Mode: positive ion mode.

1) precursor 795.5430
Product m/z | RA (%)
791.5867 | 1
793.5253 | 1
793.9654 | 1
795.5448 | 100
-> Best ion formula, uncertain: C39H80NaO14+. Another ion of the same compound would help confirm this. Retention 287 s.

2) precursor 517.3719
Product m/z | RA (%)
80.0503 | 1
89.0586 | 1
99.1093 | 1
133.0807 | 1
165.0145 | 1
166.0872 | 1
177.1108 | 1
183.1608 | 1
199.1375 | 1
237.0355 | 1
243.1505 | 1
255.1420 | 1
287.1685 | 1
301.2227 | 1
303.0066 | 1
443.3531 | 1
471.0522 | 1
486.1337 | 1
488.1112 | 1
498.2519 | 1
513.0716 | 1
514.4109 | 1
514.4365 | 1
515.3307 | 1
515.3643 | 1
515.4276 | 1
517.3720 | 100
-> Best ion formula, uncertain: C26H54NaO8+. A better scan would help confirm this. Retention 284 s.

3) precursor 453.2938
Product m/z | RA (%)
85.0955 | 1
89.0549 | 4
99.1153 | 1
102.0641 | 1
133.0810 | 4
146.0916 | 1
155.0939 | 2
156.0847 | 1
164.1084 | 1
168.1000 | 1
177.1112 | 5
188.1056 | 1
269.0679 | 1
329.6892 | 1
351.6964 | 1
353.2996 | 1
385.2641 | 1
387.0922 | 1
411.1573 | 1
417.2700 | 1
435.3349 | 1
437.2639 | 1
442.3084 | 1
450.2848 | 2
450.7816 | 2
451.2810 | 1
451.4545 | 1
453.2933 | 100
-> Neutral losses: 2 H2O to 417.2700. By mass alone: 102.0641 C3H8N3O+, 99.1153 C7H15+. No formula scored well. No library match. Retention 289 s.

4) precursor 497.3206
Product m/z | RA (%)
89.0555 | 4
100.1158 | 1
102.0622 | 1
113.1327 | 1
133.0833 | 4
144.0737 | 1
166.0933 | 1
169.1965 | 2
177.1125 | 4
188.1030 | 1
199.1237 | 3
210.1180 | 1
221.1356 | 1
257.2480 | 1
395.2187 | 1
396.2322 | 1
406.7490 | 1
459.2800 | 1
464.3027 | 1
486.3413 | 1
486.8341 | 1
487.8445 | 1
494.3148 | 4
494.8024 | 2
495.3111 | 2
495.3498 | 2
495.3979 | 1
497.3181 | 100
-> By mass alone: 113.1327 C8H17+. No formula scored well. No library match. Retention 286 s.

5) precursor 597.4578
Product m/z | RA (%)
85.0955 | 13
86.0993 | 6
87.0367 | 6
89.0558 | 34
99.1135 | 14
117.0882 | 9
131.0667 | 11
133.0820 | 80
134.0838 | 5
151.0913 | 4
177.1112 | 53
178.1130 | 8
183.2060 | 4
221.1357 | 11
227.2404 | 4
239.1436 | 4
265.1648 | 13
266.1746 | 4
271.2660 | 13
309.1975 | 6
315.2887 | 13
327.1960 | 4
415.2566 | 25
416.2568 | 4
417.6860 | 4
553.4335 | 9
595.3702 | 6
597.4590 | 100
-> C31H65O10+; most likely C31H64O10 as [M+H]+. No structure assigned. Retention 292 s.

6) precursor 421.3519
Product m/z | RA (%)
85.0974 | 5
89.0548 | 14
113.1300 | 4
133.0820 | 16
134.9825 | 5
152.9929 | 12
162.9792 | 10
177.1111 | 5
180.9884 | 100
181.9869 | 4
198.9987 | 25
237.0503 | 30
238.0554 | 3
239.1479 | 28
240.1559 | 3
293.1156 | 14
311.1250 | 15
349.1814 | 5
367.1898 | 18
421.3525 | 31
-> Ion formula C23H49O6+; adduct and structure open. A better scan would help confirm this. Much of the strong signal is not assigned to this ion. Retention 295 s.

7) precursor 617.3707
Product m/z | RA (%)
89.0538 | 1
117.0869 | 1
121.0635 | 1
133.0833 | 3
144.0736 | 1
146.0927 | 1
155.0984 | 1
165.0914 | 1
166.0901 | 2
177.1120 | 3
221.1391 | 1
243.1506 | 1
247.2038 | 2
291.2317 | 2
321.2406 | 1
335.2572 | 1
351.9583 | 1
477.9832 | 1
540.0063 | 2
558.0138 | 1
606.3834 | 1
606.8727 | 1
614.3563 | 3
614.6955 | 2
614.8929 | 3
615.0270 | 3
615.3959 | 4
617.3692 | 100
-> Best ion formula, uncertain: C28H57O14+. A better scan would help confirm this. Retention 279 s.

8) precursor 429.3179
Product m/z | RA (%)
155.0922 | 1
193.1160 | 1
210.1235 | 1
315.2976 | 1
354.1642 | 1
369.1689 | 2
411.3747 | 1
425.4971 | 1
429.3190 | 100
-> Ion formula C24H45O6+; adduct and structure open. A better scan would help confirm this. Retention 285 s.

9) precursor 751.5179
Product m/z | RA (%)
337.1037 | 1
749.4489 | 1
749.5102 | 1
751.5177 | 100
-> Ion formula C37H76NaO13+; adduct and structure open. Another ion of the same compound would help confirm this. Retention 288 s.

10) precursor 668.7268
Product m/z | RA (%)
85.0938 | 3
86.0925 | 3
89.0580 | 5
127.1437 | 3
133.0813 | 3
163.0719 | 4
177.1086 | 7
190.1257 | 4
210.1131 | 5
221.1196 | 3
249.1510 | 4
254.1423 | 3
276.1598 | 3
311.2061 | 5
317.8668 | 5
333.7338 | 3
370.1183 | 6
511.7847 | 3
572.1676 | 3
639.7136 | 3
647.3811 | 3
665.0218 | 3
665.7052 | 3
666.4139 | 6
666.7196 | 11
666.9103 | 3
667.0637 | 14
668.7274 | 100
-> By mass alone: 89.0580 C4H9O2+. Commonly read as 89.0580 (polyethylene glycol unit), though other structures fit. No formula scored well. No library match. Retention 273 s.

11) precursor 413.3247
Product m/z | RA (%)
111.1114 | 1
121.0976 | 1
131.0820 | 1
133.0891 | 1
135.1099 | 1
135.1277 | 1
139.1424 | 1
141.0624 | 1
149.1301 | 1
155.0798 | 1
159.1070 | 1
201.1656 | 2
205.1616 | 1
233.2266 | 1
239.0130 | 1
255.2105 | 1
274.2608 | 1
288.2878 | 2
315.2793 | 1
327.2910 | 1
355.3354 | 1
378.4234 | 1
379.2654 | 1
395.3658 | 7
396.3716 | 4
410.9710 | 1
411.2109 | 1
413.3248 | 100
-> Best ion formula, uncertain: C22H46NaO5+. Another ion of the same compound would help confirm this. Retention 302 s.

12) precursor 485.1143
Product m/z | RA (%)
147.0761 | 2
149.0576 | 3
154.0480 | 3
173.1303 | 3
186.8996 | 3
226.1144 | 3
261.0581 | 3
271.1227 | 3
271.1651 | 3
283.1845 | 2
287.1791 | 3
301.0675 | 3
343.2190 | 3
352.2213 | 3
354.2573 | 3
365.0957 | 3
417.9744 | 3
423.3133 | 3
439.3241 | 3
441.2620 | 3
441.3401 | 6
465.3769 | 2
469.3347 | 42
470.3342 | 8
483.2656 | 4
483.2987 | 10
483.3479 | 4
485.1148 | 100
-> Best ion formula, uncertain: C23H21F3N2NaO3S+. Another ion of the same compound would help confirm this. Retention 305 s.

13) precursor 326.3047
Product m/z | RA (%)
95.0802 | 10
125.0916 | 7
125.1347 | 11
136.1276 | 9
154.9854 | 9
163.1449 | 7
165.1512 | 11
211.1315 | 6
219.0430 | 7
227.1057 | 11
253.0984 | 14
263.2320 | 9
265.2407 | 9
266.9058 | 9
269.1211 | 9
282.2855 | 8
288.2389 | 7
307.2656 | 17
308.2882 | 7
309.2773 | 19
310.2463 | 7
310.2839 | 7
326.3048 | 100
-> Ion formula C20H40NO2+; adduct and structure open. Retention 304 s.

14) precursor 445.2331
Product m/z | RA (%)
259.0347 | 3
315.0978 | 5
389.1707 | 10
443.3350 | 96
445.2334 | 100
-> Best ion formula, uncertain: C20H39NaO7P+. Retention 297 s.

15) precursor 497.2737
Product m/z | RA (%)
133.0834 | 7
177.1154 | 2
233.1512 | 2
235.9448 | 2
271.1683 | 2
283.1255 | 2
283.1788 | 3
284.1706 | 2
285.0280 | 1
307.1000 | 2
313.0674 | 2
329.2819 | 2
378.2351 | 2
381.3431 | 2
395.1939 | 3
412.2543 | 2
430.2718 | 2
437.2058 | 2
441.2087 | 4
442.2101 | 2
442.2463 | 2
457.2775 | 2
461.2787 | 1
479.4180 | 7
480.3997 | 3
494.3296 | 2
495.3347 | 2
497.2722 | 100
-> Ion formula C24H42NaO9+; adduct and structure open. Another ion of the same compound would help confirm this. Retention 303 s.

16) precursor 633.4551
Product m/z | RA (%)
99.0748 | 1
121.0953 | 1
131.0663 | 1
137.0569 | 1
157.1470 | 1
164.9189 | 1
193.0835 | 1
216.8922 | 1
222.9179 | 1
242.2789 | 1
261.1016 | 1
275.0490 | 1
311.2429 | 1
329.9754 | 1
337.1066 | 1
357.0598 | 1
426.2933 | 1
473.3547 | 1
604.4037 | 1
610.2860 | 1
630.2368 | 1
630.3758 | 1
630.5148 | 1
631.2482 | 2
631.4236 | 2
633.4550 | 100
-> Best ion formula, uncertain: C32H66NaO10+. Another ion of the same compound would help confirm this. Retention 300 s.

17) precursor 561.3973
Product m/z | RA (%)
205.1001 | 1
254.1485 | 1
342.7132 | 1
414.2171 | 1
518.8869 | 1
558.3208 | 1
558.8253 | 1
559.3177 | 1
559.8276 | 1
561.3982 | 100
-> Best ion formula, uncertain: C28H58NaO9+. A better scan would help confirm this. Retention 283 s.

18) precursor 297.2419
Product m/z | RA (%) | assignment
81.0646 | 4 | 
95.0834 | 5 | C7H11+
109.0955 | 9 | 
121.0969 | 11 | 
123.0792 | 3 | 
125.0953 | 4 | C8H13O+ (loss of C10H20O2)
135.0763 | 4 | 
135.1162 | 4 | C10H15+ (loss of C8H18O3)
137.1010 | 4 | 
137.1290 | 8 | 
149.1307 | 6 | C11H17+ (loss of C7H16O3)
153.1257 | 35 | C10H17O+ (loss of C8H16O2)
163.1473 | 8 | C12H19+ (loss of C6H14O3)
169.1561 | 16 | 
183.1373 | 60 | C11H19O2+ (loss of C7H14O)
184.1430 | 7 | 
187.1455 | 4 | 
210.1585 | 4 | 
233.2245 | 6 | C17H29+ (loss of CH2O2 + H2O)
234.2258 | 7 | 
243.2046 | 6 | 
251.2352 | 38 | C17H31O+ (loss of CH2O2)
252.2396 | 10 | 
261.2130 | 9 | 
262.2192 | 6 | 
279.2305 | 100 | C18H31O2+ (loss of H2O)
280.2337 | 24 | 
297.2400 | 26 | precursor
-> C18H33O3+; most likely C18H32O3 as [M+H]+. No structure assigned. Retention 285 s.

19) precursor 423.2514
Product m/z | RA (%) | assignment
134.9806 | 4 | 
152.9926 | 9 | C3H6O5P+
162.9766 | 12 | C4H4O5P+
180.9881 | 100 | C4H6O6P+
181.9915 | 4 | 
198.9993 | 20 | C4H8O7P+
237.0513 | 27 | C8H14O6P+ (loss of C12H26O)
238.0548 | 3 | 
255.0630 | 4 | 
293.1142 | 16 | C12H22O6P+ (loss of C8H18O)
311.1270 | 14 | C12H24O7P+ (loss of C8H16)
349.1783 | 8 | C16H30O6P+ (loss of C4H10O)
367.1896 | 15 | C16H32O7P+ (loss of C4H8)
423.2500 | 16 | precursor
-> [M+H]+ of C20H39O7P, probably dibutyl 2-dibutoxyphosphorylbutanedioate, CCCCOC(=O)CC(C(=O)OCCCC)P(=O)(OCCCC)OCCCC. Retention 296 s.
Ranked candidates for C20H39O7P [M+H]+: dibutyl 2-dibutoxyphosphorylbutanedioate, CCCCOC(=O)CC(C(=O)OCCCC)P(=O)(OCCCC)OCCCC: 76%; not listed: 24%

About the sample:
Organism or sample type: Homo sapiens
Mass spectrometer: maXis
Material: feces
Clinical group: healthy
Dataset: DrugMetabolism
